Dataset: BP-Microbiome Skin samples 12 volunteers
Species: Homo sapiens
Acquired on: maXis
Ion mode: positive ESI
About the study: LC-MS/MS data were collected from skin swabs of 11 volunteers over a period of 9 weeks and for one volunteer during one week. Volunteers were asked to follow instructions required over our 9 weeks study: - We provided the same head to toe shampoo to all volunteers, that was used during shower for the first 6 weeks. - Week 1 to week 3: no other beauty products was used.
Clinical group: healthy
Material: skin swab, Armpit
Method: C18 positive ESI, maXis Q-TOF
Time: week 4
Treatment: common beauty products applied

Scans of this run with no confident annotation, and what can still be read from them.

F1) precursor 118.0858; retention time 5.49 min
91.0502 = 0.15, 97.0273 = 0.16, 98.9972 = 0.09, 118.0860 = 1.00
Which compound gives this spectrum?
Ion formula C5H12NO2+; adduct and structure open. A better scan would help confirm this.

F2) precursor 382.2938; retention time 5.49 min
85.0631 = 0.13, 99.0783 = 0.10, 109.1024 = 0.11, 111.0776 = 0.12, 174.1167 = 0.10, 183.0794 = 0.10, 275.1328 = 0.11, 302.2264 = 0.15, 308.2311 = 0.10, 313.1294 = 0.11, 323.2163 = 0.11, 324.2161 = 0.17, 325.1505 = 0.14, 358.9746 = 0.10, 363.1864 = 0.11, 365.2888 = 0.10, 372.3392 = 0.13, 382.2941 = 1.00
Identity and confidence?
Tentative composition C22H40NO4+. A better scan would help confirm this.

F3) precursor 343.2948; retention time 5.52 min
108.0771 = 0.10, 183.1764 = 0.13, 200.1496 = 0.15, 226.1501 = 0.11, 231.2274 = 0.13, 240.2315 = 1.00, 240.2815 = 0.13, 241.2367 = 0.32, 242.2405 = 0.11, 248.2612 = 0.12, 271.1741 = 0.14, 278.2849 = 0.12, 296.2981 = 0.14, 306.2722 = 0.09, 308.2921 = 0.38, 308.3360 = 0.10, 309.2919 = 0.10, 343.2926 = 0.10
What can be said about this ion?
Tentative composition C19H39N2O3+. Some main peaks are unassigned, so the spectrum may be mixed.

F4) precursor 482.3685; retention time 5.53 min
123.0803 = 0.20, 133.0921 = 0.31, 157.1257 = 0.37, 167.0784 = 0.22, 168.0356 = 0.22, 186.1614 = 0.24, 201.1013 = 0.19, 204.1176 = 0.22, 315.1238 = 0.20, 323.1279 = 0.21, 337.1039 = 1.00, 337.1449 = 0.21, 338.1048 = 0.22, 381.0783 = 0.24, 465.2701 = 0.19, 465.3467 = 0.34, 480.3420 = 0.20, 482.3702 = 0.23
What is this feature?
Ion formula C24H52NO8+; adduct and structure open. A better scan would help confirm this. Some main peaks are unassigned, so the spectrum may be mixed.

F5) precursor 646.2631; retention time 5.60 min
142.9410 = 0.06, 149.0606 = 0.46 = C9H9O2+, 150.0612 = 0.23, 155.1405 = 0.06, 163.0760 = 0.08 = C10H11O2+, 177.1145 = 0.06, 208.1214 = 0.06, 231.1002 = 0.08 = C14H15O3+, 253.2155 = 0.07 = C16H29O2+, 270.1665 = 0.10, 315.1211 = 0.35 = C18H19O5+, 316.1263 = 0.11, 332.1468 = 0.13, 337.1057 = 1.00 = C20H17O5+, 338.1026 = 0.10 = C19H16NO5+, 365.2387 = 0.06, 367.3121 = 0.06, 529.2918 = 0.07
Annotation?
[2M+NH4]+ of C18H18O5, probably Diethylene glycol dibenzoate, O=C(OCCOCCOC(=O)c1ccccc1)c1ccccc1. This ion alone may not settle the call.

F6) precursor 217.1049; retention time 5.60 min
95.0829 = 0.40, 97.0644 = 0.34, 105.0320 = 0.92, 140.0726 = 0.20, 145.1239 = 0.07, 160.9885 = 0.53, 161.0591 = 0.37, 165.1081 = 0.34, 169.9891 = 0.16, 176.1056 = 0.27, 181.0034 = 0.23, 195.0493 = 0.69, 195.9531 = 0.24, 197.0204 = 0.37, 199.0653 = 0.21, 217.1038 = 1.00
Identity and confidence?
Tentative composition C6H13N6O3+. A better scan would help confirm this.

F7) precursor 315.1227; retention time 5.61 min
105.0329 = 0.14 = C7H5O+ benzoyl, 149.0598 = 1.00 = C9H9O2+, 150.0624 = 0.12, 313.3203 = 0.04
Best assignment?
[M+H]+ of C18H18O5, probably Diethylene glycol dibenzoate, O=C(OCCOCCOC(=O)c1ccccc1)c1ccccc1. A better scan would help confirm this.
Chance of each structure for C18H18O5 [M+H]+: Diethylene glycol dibenzoate, O=C(OCCOCCOC(=O)c1ccccc1)c1ccccc1 (87%); none of these (13%)

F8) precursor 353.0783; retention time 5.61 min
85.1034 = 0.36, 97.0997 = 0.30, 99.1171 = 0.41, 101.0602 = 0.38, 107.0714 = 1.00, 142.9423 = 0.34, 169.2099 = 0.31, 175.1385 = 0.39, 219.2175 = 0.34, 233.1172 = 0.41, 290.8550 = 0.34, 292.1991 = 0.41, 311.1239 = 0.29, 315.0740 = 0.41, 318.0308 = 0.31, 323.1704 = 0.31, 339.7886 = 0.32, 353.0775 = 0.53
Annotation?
Tentative composition C18H18KO5+. This ion alone may not settle the call. Some main peaks are unassigned, so the spectrum may be mixed.

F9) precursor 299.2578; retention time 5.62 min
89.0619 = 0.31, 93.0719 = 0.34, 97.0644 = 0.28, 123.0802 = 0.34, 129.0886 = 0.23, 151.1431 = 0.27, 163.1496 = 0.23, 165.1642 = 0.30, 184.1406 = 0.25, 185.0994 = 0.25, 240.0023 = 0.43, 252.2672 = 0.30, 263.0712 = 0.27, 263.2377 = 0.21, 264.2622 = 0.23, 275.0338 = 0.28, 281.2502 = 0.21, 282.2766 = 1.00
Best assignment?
Tentative composition C18H35O3+. Some main peaks are unassigned, so the spectrum may be mixed.

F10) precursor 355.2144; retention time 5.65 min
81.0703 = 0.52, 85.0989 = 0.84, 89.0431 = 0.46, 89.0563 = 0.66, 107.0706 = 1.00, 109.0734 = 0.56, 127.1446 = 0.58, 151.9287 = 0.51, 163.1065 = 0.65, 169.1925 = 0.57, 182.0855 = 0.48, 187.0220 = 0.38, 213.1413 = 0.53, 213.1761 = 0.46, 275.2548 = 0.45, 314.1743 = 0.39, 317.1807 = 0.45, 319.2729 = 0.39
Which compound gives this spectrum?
[M+H]+ of C16H34O6S; a weak lead is 2-(2-dodecoxyethoxy)ethyl hydrogen sulfate, CCCCCCCCCCCCOCCOCCOS(=O)(=O)O or something close to it. Some main peaks are unassigned, so the spectrum may be mixed.

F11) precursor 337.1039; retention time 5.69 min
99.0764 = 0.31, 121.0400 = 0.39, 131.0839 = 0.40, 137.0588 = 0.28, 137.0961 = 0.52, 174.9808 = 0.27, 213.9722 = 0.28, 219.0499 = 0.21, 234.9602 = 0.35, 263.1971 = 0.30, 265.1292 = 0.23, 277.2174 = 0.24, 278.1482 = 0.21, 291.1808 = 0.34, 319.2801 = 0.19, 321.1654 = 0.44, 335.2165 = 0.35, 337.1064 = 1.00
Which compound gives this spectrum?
Ion formula C18H18NaO5+; adduct and structure open. This ion alone may not settle the call. Some main peaks are unassigned, so the spectrum may be mixed.

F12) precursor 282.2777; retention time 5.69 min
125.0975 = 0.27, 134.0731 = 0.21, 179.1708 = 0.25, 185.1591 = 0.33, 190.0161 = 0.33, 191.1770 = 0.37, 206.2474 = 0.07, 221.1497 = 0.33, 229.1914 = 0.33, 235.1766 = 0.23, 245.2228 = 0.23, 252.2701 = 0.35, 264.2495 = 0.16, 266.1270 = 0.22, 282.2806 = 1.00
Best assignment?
Tentative composition C18H36NO+. A better scan would help confirm this. Some main peaks are unassigned, so the spectrum may be mixed.

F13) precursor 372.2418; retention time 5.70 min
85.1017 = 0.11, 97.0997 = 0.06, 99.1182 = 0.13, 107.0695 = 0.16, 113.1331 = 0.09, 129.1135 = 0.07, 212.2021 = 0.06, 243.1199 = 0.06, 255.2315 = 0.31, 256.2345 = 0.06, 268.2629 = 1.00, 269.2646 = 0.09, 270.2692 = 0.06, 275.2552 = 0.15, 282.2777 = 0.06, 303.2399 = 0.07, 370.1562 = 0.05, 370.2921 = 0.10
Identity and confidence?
Small ions: 113.1331 C8H17+, 107.0695 C4H11O3+, 99.1182 C7H15+, 97.0997 C7H13+, 85.1017 C6H13+.

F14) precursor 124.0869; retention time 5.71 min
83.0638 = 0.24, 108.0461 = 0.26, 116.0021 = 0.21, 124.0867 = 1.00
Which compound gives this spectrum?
Ion formula C6H10N3+; adduct and structure open. A better scan would help confirm this.

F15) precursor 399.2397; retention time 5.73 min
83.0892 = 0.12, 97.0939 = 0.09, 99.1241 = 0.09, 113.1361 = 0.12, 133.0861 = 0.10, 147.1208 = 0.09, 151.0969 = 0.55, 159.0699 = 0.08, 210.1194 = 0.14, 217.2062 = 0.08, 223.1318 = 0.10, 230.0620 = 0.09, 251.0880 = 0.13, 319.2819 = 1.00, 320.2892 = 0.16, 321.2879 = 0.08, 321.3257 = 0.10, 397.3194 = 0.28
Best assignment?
Neutral losses: SO3 to 319.2819.

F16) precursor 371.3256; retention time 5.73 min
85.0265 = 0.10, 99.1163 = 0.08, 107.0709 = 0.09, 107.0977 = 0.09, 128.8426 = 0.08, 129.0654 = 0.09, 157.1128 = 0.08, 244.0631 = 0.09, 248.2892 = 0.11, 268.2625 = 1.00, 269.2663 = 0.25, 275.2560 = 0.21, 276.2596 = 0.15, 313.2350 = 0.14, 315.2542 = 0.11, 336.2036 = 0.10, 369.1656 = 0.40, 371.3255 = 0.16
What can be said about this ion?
Small ions: 99.1163 C7H15+.

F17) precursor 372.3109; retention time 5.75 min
85.0285 = 0.07 = C4H5O2+, 86.0332 = 0.05, 95.0890 = 0.03, 169.1958 = 0.03 = C12H25+, 175.1334 = 0.03 = C9H19O3+, 211.2055 = 0.08 = C14H27O+, 255.2304 = 0.11 = C16H31O2+, 268.2635 = 0.33 = C17H34NO+, 268.3173 = 0.03, 269.2663 = 0.04, 275.1296 = 0.03, 275.2568 = 0.08 = C16H35O3+, 313.2365 = 0.06 = C18H33O4+, 350.7032 = 0.03, 355.2158 = 0.03, 370.1709 = 0.05, 370.2953 = 0.04, 372.3104 = 1.00 = precursor
Identity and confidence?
Tentative composition C21H42NO4+.

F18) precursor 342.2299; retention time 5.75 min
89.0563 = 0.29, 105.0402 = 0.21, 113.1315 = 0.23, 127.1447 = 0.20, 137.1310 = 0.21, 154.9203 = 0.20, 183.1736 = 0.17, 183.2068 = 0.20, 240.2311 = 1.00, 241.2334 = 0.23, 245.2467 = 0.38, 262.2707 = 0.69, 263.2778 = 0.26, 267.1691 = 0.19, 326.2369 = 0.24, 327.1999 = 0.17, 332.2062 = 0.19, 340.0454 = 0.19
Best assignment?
Neutral losses: SO3 to 262.2707. Small ions: 113.1315 C8H17+.

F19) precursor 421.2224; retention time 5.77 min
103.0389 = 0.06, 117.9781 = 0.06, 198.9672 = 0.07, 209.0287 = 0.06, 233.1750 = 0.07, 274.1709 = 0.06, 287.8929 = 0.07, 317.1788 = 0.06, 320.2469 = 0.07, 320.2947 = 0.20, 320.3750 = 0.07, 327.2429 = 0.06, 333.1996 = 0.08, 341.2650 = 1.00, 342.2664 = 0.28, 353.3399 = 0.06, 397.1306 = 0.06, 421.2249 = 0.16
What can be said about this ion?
Neutral losses: SO3 to 341.2650. Small ions: 103.0389 C4H7O3+.

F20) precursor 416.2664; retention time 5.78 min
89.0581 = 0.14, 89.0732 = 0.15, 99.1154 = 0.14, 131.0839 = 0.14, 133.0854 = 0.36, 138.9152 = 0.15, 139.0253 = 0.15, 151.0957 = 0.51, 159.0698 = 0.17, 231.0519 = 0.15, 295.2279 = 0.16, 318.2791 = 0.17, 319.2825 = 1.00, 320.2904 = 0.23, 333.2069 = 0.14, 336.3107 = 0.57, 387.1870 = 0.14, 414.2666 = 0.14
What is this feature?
Neutral losses: SO3 to 336.3107. Small ions: 99.1154 C7H15+, 89.0581 C4H9O2+.

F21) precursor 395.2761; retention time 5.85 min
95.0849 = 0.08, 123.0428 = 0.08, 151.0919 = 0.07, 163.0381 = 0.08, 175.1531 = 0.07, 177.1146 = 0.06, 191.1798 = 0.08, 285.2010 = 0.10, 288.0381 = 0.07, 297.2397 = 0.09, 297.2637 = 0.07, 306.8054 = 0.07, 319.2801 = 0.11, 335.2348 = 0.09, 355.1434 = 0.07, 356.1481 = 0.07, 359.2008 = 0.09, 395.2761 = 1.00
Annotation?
Tentative composition C21H40NaO5+. This ion alone may not settle the call.

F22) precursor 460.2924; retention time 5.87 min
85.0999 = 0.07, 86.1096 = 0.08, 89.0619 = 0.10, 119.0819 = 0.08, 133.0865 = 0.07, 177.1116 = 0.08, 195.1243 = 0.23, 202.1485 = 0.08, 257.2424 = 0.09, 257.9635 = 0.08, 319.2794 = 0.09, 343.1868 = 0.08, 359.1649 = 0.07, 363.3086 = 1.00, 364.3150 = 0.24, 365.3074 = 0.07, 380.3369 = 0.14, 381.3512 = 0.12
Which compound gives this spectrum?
Neutral losses: SO3 to 380.3369. Small ions: 85.0999 C6H13+.

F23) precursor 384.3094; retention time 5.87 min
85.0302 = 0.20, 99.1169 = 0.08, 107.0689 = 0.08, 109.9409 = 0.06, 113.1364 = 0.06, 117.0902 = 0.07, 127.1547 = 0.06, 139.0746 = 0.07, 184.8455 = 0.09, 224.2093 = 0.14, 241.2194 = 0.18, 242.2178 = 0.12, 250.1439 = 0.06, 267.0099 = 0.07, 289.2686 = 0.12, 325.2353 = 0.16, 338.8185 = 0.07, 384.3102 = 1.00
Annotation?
Tentative composition C22H42NO4+. A better scan would help confirm this.

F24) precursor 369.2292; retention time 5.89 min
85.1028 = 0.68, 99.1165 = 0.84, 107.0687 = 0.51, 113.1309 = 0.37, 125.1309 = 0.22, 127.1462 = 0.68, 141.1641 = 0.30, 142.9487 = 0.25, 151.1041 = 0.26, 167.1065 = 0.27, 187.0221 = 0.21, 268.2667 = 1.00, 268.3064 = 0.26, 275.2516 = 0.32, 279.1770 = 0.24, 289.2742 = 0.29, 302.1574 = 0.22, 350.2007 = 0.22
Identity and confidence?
Neutral losses: SO3 to 289.2742. Small ions: 141.1641 C10H21+, 125.1309 C9H17+, 113.1309 C8H17+, 107.0687 C4H11O3+, 99.1165 C7H15+.

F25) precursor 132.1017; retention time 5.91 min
86.0960 = 0.66 = C5H12N+, 87.1004 = 0.05, 111.0189 = 0.05, 113.9621 = 0.04, 116.9675 = 0.06, 118.0341 = 0.05, 121.9426 = 0.05, 126.0419 = 0.02, 132.1010 = 1.00 = precursor
Annotation?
[M+H]+ of C6H13NO2; a weak lead is Leucine, CC(C)CC(N)C(=O)O or something close to it. A better scan would help confirm this.
Chance of each structure for C6H13NO2 [M+H]+: Leucine, CC(C)CC(N)C(=O)O (57%); Isoleucine, CCC(C)C(N)C(=O)O (6%); none of these (37%)
